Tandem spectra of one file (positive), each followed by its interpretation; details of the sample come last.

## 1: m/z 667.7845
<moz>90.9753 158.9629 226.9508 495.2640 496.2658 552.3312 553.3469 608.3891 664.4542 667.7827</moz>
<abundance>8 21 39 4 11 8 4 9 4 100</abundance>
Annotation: Likely inorganic or metal-containing ion. This scan alone may not settle the call. Estimated probability 0.78. It comes off at 11.3 min.

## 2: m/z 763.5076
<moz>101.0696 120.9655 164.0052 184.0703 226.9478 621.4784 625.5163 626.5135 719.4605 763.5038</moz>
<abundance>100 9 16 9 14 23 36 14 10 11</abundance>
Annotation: Best ion formula, uncertain: C41H74NNaO8P+. The selected precursor is its M+1 isotope peak. It comes off at 11.3 min.

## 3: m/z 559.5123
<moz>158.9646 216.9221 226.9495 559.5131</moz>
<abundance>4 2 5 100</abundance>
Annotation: Likely inorganic or metal-containing ion. Estimated probability 0.80. It comes off at 11.4 min.

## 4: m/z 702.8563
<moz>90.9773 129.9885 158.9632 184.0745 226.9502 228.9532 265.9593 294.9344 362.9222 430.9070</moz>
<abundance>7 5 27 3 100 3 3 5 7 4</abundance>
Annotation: Probably not a sample metabolite as such: salt cluster ion, C7H14O21P2Na9+. Estimated probability 0.82. It comes off at 11.4 min.

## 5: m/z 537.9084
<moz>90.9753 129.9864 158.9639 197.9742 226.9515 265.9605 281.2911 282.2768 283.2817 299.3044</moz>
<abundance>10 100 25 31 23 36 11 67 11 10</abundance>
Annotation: Likely inorganic or metal-containing ion. Estimated probability 0.80. It comes off at 11.5 min.

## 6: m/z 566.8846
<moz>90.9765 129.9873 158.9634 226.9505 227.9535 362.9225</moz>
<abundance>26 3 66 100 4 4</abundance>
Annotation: Likely inorganic or metal-containing ion. Estimated probability 0.80. It comes off at 11.5 min.

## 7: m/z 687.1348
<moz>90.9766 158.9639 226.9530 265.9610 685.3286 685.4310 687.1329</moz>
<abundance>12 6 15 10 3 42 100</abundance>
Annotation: Likely inorganic or metal-containing ion. Estimated probability 0.80. It comes off at 11.5 min.

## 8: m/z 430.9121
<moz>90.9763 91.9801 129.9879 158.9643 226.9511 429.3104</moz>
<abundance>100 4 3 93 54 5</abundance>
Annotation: Likely inorganic or metal-containing ion. Estimated probability 0.80. It comes off at 11.7 min.

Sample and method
Species: Mus musculus
MS platform: impact
Preparation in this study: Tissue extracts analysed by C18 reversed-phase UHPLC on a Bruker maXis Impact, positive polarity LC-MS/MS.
Method: C18 RP-UHPLC positive maXis Impact
Material: uterus
Tags: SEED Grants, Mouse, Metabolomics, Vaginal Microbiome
